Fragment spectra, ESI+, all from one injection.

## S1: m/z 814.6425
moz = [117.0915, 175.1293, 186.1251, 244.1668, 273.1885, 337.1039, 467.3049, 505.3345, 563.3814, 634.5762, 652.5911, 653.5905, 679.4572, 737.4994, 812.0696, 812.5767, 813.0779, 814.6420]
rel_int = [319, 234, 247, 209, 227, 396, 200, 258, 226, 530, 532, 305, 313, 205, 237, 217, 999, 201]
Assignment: Best ion formula, uncertain: C46H88NO10+. A better scan would help confirm this. Observed at 531 s.

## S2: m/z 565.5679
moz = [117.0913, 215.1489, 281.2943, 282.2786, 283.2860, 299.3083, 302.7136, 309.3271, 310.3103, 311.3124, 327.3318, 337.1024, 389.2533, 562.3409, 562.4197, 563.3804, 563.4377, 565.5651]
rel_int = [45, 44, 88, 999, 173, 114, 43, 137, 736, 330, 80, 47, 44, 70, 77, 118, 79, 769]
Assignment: [M+H]+ of C36H72N2O2; a weak lead is N-[2-(hexadecanoylamino)ethyl]octadecanamide, CCCCCCCCCCCCCCCCCC(=O)NCCNC(=O)CCCCCCCCCCCCCCC or something close to it. Observed at 535 s.
Peak formulas, by exact mass: 565.5651 = C36H73N2O2+ (precursor); 310.3103 = C20H40NO+; 309.3271 = C20H41N2+; 282.2786 = C18H36NO+; 281.2943 = C18H37N2+; 117.0913 = C6H13O2+
Possible structures for C36H72N2O2 [M+H]+ (probability): N-[2-(hexadecanoylamino)ethyl]octadecanamide, CCCCCCCCCCCCCCCCCC(=O)NCCNC(=O)CCCCCCCCCCCCCCC, p=0.60; none of these, p=0.40

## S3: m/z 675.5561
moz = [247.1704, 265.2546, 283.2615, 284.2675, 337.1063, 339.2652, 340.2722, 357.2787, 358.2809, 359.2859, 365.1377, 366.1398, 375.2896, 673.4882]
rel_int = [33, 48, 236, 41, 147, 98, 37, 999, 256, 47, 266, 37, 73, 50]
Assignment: Best ion formula, uncertain: C42H75O6+. Observed at 534 s.
Peak formulas, by exact mass: 375.2896 = C24H39O3+; 357.2787 = C24H37O2+; 283.2615 = C18H35O2+
Possible structures for C42H74O6 [M+H]+ (probability): CCCCCCC(O)CCCCCCCCCCC(=O)OC1CCC2(C)C(CCC3C2CC(O)C2(C)C(C(C)CCC(=O)O)CCC32)C1 (in silico), p=0.07; CCCCCCC(O)CCCCCCCCCCC(=O)OC1CCC2(C)C(C1)CC(O)C1C2CCC2(C)C(C(C)CCC(=O)O)CCC12 (in silico), p=0.04; none of these, p=0.89

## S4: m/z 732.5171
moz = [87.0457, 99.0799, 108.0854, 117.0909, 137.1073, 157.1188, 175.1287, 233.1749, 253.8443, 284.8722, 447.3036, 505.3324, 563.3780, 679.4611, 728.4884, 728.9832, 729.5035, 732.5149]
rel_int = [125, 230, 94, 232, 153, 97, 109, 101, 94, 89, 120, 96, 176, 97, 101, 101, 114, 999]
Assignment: Best ion formula, uncertain: C44H71NNaO6+. Another ion of the same compound would help confirm this. Observed at 532 s.

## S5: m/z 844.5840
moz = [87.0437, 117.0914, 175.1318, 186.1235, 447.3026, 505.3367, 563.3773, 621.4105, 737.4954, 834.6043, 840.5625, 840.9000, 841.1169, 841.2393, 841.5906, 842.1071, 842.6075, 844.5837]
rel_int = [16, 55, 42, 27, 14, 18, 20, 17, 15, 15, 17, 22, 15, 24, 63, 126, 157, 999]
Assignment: By mass alone: 117.0914 C6H13O2+, 87.0437 C4H7O2+. Observed at 533 s.

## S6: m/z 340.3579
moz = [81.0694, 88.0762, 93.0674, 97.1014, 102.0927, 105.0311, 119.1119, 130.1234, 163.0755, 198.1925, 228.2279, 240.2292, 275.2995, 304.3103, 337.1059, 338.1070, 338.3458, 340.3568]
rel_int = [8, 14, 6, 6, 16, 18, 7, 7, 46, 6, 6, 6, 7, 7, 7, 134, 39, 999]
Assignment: Best ion formula, uncertain: C22H46NO+. Observed at 531 s.

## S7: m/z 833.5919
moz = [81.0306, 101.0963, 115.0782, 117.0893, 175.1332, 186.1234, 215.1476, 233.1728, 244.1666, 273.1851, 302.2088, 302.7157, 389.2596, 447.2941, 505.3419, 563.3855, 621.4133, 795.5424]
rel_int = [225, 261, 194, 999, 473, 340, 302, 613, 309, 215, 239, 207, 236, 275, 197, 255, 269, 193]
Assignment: By mass alone: 101.0963 C6H13O+. Observed at 534 s.

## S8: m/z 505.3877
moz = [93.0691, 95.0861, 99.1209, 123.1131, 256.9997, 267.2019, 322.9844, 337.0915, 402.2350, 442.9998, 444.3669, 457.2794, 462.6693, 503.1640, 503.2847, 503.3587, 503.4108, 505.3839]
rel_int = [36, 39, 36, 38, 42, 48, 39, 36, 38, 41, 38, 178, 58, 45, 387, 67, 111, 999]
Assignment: By mass alone: 95.0861 C7H11+, 93.0691 C7H9+. Observed at 529 s.

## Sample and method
Sample origin: Homo sapiens
Instrument: maXis
Preparation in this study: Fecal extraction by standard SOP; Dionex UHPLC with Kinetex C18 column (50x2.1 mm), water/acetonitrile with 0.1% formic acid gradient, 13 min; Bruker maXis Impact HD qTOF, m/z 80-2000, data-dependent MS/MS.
Material: feces
Study: Danone fermentation study
Tags: fecal, fermentation, fermented foods
